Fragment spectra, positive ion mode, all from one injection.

{"spectrumId": "S1", "precursor": 584.3069, "precursorCharge": "1+", "data": [[131.0492, 10, "C9H7O+"], [137.0596, 55, "C8H9O2+"], [151.0752, 22, "C9H11O2+"], [161.0594, 12, "C10H9O2+"], [163.0753, 100, "C10H11O2+"], [177.0910, 34, "C11H13O2+"], [179.0704, 10, "C10H11O3+"], [189.0910, 17, "C12H13O2+"], [207.1014, 55, "C12H15O3+"], [221.1172, 12, "C13H17O3+"], [287.1272, 24, "C17H19O4+"], [311.1278, 15, "C19H19O4+"], [313.1429, 21, "C19H21O4+"], [331.1539, 43, "C19H23O5+"]]}
Result: Best ion formula, uncertain: C29H46NO11+. Another ion of the same compound would help confirm this. Confidence 0.64. It comes off at 6.1 min.

{"spectrumId": "S2", "precursor": 442.3379, "precursorCharge": "1+", "data": [[57.0343, 8, "C3H5O+"], [59.0499, 100, "C3H7O+"], [61.9643, 2], [75.0009, 2], [115.0760, 5, "C6H11O2+"], [117.0913, 58, "C6H13O2+"], [175.1325, 26, "C9H19O3+"], [197.9689, 3], [233.1727, 7], [337.3902, 7], [425.3124, 6]]}
Result: Likely PPG (7), CC(O)COC(C)COC(C)COC(C)COC(C)COC(C)COC(C)CO (C21H44O8, [M+NH4]+). Likely class: Organooxygen compounds. Confidence 0.86. It comes off at 6.1 min.
Candidates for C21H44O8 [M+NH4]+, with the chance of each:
0.86 PPG (7), CC(O)COC(C)COC(C)COC(C)COC(C)COC(C)COC(C)CO
0.03 CC(O)COCC(C)OCC(C)OCC(C)OCC(C)OCC(C)OCC(C)O
0.11 something else

{"spectrumId": "S3", "precursor": 442.3379, "precursorCharge": "1+", "data": [[57.0342, 5, "C3H5O+"], [59.0499, 100, "C3H7O+"], [99.0808, 3], [115.0750, 2], [117.0912, 58, "C6H13O2+"], [175.1327, 22, "C9H19O3+"], [233.1740, 5, "C12H25O4+"], [251.1872, 3], [425.3091, 5]]}
Result: Likely PPG (7), CC(O)COC(C)COC(C)COC(C)COC(C)COC(C)COC(C)CO (C21H44O8, [M+NH4]+). Likely class: Organooxygen compounds. Confidence 0.86. It comes off at 6.1 min.
Candidates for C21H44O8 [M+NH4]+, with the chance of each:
0.86 PPG (7), CC(O)COC(C)COC(C)COC(C)COC(C)COC(C)COC(C)CO
0.03 CC(O)COCC(C)OCC(C)OCC(C)OCC(C)OCC(C)OCC(C)O
0.11 something else

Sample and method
Organism or sample type: Quercus suber
MS platform: Orbitrap Fusion
Setting: botanical garden, adult live plants
Material: leaf
Dataset: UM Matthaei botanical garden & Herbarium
